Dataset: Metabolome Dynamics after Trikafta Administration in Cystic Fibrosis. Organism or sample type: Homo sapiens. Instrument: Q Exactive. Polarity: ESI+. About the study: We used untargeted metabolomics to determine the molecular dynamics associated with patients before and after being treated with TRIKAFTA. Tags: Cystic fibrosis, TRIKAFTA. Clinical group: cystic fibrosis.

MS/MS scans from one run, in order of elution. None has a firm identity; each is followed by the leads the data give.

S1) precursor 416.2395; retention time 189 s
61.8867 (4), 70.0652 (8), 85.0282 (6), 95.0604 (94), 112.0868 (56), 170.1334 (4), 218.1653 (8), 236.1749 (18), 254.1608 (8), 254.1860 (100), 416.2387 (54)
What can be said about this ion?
Likely formula C19H33N3O7 ([M+H]+, ion C19H34N3O7+). Estimated probability 0.79.
Peaks:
  416.2387 C19H34N3O7+ (precursor)
  254.1860 C13H24N3O2+
  236.1749 C13H22N3O+
  218.1653 C13H20N3+
  112.0868 C5H10N3+
  95.0604 C5H7N2+
  85.0282 C4H5O2+
  70.0652 C4H8N+

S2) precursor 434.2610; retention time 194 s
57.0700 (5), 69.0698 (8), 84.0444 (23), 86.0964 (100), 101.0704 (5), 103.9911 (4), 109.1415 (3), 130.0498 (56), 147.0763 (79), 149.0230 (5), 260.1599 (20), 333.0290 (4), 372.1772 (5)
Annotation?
Best ion formula, uncertain: C18H36N5O7+. Estimated probability 0.66.
Peaks:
  260.1599 C11H22N3O4+
  149.0230 C8H5O3+
  147.0763 C5H11N2O3+
  130.0498 C5H8NO3+
  101.0704 C4H9N2O+
  86.0964 C5H12N+
  84.0444 C4H6NO+
  69.0698 C5H9+
  57.0700 C4H9+

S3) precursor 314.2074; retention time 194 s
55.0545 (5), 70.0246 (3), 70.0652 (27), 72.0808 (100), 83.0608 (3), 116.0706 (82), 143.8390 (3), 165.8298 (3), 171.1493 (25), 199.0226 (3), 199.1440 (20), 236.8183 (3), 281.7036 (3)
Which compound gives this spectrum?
Tentatively Val-Val-Pro, CC(C)C(N)C(=O)NC(C(=O)N1CCCC1C(=O)O)C(C)C or a related isomer (C15H27N3O4, [M+H]+). Estimated probability 0.61.
Peaks:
  199.1440 C10H19N2O2+
  171.1493 C9H19N2O+
  116.0706 C5H10NO2+
  72.0808 C4H10N+
  70.0652 C4H8N+
  55.0545 C4H7+
Ranked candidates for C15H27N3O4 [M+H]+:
  Val-Val-Pro, CC(C)C(N)C(=O)NC(C(=O)N1CCCC1C(=O)O)C(C)C, p=61%
  something else, p=39%

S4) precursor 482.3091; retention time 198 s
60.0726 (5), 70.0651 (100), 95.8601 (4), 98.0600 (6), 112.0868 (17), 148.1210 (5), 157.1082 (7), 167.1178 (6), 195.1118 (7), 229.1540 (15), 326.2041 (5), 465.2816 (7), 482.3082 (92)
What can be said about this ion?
Fragments with one fitting formula: 167.1178 C9H15N2O+, 157.1082 C6H13N4O+, 112.0868 C5H10N3+, 98.0600 C5H8NO+, 70.0651 C4H8N+. Commonly read as 70.0651 (proline immonium), though other structures fit. No confident formula. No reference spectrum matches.

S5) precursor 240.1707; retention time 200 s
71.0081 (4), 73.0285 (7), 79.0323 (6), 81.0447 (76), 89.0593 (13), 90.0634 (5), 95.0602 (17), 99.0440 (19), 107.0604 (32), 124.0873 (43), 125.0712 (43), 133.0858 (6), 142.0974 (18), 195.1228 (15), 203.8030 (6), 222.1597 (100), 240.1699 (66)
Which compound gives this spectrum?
[M+H]+ of C12H21N3O2, probably CCCCCC(=O)NC(CO)Cc1cnc[nH]1. Class: Fatty Acyls. Estimated probability 0.72.
Peaks:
  240.1699 C12H22N3O2+ (precursor)
  222.1597 C12H20N3O+ (loss of H2O)
  142.0974 C6H12N3O+ (*NC(CO)Cc1cnc[nH]1)
  125.0712 C6H9N2O+ (*C(CO)Cc1cnc[nH]1)
  124.0873 C6H10N3+
  107.0604 C6H7N2+
  99.0440 C5H7O2+
  95.0602 C5H7N2+
  81.0447 C4H5N2+ (*Cc1cnc[nH]1)
  73.0285 C3H5O2+
Ranked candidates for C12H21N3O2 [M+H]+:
  CCCCCC(=O)NC(CO)Cc1cnc[nH]1, p=72%
  something else, p=28%

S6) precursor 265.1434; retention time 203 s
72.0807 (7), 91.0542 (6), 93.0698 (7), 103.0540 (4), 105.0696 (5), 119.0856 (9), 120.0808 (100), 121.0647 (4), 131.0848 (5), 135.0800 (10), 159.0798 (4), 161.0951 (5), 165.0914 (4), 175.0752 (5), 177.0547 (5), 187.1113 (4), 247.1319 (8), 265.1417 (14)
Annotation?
Fragments with one fitting formula: 120.0808 C8H10N+, 119.0856 C9H11+, 93.0698 C7H9+, 91.0542 C7H7+, 72.0807 C4H10N+. Commonly read as 120.0808 (phenylalanine immonium), though other structures fit. No confident formula. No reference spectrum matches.

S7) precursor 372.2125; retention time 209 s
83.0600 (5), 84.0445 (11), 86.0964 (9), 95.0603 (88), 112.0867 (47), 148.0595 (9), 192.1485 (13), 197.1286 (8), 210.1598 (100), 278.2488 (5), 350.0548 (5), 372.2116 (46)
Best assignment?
Likely formula C17H29N3O6 ([M+H]+, ion C17H30N3O6+). Estimated probability 0.79.
Peaks:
  372.2116 C17H30N3O6+ (precursor)
  210.1598 C11H20N3O+
  197.1286 C10H17N2O2+
  192.1485 C11H18N3+
  148.0595 C5H10NO4+
  112.0867 C5H10N3+
  95.0603 C5H7N2+
  86.0964 C5H12N+
  84.0445 C4H6NO+
  83.0600 C4H7N2+
Ranked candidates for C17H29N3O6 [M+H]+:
  CCCCCC(=O)NCCc1cncn1C1OC(CO)C(O)C(O)C1O (in silico), p=13%
  something else, p=87%

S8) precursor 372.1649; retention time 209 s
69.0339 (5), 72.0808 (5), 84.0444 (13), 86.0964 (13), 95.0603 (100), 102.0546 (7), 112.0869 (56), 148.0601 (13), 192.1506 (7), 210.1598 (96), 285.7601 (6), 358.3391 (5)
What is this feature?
Fragments with one fitting formula: 112.0869 C5H10N3+, 102.0546 C4H8NO2+, 95.0603 C5H7N2+, 86.0964 C5H12N+, 84.0444 C4H6NO+, 72.0808 C4H10N+. No confident formula. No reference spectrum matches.

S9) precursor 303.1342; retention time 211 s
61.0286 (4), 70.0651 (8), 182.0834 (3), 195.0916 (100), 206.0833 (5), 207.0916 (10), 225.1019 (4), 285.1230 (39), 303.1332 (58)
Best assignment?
[M+H]+ of C16H18N2O4; best candidate, uncertain: Aspergillspin B, OCC(O)C(O)CC(O)c1nccc2c1[nH]c1ccccc12. Estimated probability 0.68.
Peaks:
  303.1332 C16H19N2O4+ (precursor)
  285.1230 C16H17N2O3+ (loss of H2O)
  207.0916 C14H11N2+ (loss of C2H8O4)
  195.0916 C13H11N2+
  70.0651 C4H8N+
  61.0286 C2H5O2+
Ranked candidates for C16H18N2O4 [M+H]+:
  Aspergillspin B, OCC(O)C(O)CC(O)c1nccc2c1[nH]c1ccccc12, p=68%
  something else, p=32%

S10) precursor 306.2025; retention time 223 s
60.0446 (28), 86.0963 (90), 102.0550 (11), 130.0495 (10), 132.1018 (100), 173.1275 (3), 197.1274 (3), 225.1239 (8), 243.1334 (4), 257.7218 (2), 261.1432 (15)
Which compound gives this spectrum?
Best ion formula, uncertain: C13H28N3O5+. Estimated probability 0.63.
Peaks:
  243.1334 C11H19N2O4+ (loss of C2H9NO)
  225.1239 C11H17N2O3+ (loss of C2H11NO2)
  132.1018 C6H14NO2+
  130.0495 C5H8NO3+
  102.0550 C4H8NO2+
  86.0963 C5H12N+
  60.0446 C2H6NO+

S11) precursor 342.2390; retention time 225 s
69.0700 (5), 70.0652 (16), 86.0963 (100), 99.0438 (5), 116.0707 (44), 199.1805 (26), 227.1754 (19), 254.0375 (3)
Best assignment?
Tentatively Ile-Ile-Pro, CCC(C)C(N)C(=O)NC(C(=O)N1CCCC1C(=O)O)C(C)CC or a related isomer (C17H31N3O4, [M+H]+). Estimated probability 0.53.
Peaks:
  227.1754 C12H23N2O2+
  199.1805 C11H23N2O+
  116.0707 C5H10NO2+
  99.0438 C5H7O2+
  86.0963 C5H12N+
  70.0652 C4H8N+
  69.0700 C5H9+
Ranked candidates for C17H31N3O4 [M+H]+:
  Ile-Ile-Pro, CCC(C)C(N)C(=O)NC(C(=O)N1CCCC1C(=O)O)C(C)CC, p=25%
  Ile-Leu-Pro, CCC(C)C(N)C(=O)NC(CC(C)C)C(=O)N1CCCC1C(=O)O, p=8%
  Leu-Ile-Pro, CCC(C)C(NC(=O)C(N)CC(C)C)C(=O)N1CCCC1C(=O)O, p=5%
  Leu-Leu-Pro, CC(C)CC(N)C(=O)NC(CC(C)C)C(=O)N1CCCC1C(=O)O, p=5%
  something else, p=57%

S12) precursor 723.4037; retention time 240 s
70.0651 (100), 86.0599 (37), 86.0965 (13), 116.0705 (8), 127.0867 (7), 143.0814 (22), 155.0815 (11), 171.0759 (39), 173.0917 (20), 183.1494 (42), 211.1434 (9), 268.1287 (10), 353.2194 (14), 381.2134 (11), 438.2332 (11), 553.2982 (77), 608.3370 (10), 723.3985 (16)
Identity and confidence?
Best ion formula, uncertain: C33H55N8O10+. Estimated probability 0.67.
Peaks:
  723.3985 C33H55N8O10+ (precursor)
  553.2982 C25H41N6O8+
  268.1287 C12H18N3O4+
  211.1434 C11H19N2O2+
  183.1494 C10H19N2O+
  173.0917 C7H13N2O3+
  171.0759 C7H11N2O3+
  155.0815 C7H11N2O2+
  143.0814 C6H11N2O2+
  127.0867 C6H11N2O+
  116.0705 C5H10NO2+
  86.0965 C5H12N+
  86.0599 C4H8NO+
  70.0651 C4H8N+

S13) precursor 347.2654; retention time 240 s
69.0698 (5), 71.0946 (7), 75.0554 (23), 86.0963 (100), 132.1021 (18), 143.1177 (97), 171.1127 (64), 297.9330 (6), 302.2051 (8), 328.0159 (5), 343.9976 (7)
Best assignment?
Best ion formula, uncertain: C16H35N4O4+. Estimated probability 0.72.
Peaks:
  171.1127 C8H15N2O2+
  143.1177 C7H15N2O+
  132.1021 C6H14NO2+
  86.0963 C5H12N+
  75.0554 C2H7N2O+
  69.0698 C5H9+

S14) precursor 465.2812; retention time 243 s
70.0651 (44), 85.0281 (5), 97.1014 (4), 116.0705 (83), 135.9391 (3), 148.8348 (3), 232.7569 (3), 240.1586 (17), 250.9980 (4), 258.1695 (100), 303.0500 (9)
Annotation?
Tentative formulas, best first: C21H41N2O9+ (score 0.56, explains 82%). Under C21H41N2O9+: assigned ions: 258.1695 C13H24NO4+, 240.1586 C13H22NO3+, 116.0705 C5H10NO2+, 97.1014 C7H13+, 85.0281 C4H5O2+, 70.0651 C4H8N+. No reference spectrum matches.

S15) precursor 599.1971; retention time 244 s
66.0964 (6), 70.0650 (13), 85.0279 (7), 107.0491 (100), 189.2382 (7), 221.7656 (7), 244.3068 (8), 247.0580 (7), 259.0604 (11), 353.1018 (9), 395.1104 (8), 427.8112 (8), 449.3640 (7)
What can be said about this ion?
Fragments with one fitting formula: 107.0491 C7H7O+, 85.0279 C4H5O2+, 70.0650 C4H8N+. No confident formula. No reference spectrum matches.

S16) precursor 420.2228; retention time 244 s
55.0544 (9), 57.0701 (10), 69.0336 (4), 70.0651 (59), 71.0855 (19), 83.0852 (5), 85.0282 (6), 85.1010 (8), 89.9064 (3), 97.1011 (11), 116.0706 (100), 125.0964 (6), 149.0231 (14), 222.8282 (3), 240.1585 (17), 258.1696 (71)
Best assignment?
Likely formula C19H33NO9 ([M+H]+, ion C19H34NO9+). Estimated probability 0.89.
Peaks:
  258.1696 C13H24NO4+
  240.1585 C13H22NO3+
  149.0231 C8H5O3+
  125.0964 C8H13O+
  116.0706 C5H10NO2+
  97.1011 C7H13+
  85.1010 C6H13+
  85.0282 C4H5O2+
  83.0852 C6H11+
  71.0855 C5H11+
  70.0651 C4H8N+
  57.0701 C4H9+
  55.0544 C4H7+

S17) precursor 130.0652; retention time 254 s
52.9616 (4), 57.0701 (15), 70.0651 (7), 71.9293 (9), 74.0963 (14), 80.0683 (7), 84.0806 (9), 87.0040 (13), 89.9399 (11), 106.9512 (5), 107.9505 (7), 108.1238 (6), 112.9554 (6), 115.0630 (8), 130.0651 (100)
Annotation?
Ion formula C9H8N+; adduct and structure open. Possibly formed in the source.

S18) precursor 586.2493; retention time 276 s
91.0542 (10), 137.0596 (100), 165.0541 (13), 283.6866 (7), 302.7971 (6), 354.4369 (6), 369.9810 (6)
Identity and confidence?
Best ion formula, uncertain: C27H40NO13+. Estimated probability 0.72.
Peaks:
  165.0541 C9H9O3+
  137.0596 C8H9O2+
  91.0542 C7H7+

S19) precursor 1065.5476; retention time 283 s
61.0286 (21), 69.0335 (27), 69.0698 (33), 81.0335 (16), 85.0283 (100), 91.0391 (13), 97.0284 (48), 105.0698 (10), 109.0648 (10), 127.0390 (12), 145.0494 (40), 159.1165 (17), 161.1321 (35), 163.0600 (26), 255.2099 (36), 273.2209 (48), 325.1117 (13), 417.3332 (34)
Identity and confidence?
Fragments with one fitting formula: 161.1321 C12H17+, 159.1165 C12H15+, 145.0494 C6H9O4+, 127.0390 C6H7O3+, 109.0648 C7H9O+, 105.0698 C8H9+, 97.0284 C5H5O2+, 91.0391 C3H7O3+, 85.0283 C4H5O2+, 81.0335 C5H5O+, 69.0698 C5H9+, 69.0335 C4H5O+, 61.0286 C2H5O2+. No confident formula. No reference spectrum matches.

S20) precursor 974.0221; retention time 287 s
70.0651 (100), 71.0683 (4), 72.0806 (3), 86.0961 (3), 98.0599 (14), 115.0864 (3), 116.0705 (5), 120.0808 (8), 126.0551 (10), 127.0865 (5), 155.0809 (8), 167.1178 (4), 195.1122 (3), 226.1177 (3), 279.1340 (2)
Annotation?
Fragments with one fitting formula: 126.0551 C6H8NO2+, 120.0808 C8H10N+, 116.0705 C5H10NO2+, 98.0599 C5H8NO+, 70.0651 C4H8N+. Commonly read as 70.0651 (proline immonium), though other structures fit. No confident formula. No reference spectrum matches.

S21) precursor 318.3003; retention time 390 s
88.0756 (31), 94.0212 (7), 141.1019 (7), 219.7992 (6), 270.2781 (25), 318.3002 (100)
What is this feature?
Likely formula C18H39NO3 ([M+H]+, ion C18H40NO3+). Estimated probability 0.75.
Peaks:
  318.3002 C18H40NO3+ (precursor)
  270.2781 C17H36NO+ (loss of CH4O2)
  88.0756 C4H10NO+

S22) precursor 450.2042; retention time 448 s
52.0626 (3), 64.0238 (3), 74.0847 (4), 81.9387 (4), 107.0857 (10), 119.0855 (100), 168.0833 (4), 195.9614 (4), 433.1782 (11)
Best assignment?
Neutral losses: NH3 to 433.1782. Fragments with one fitting formula: 119.0855 C9H11+, 107.0857 C8H11+. No confident formula. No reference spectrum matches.
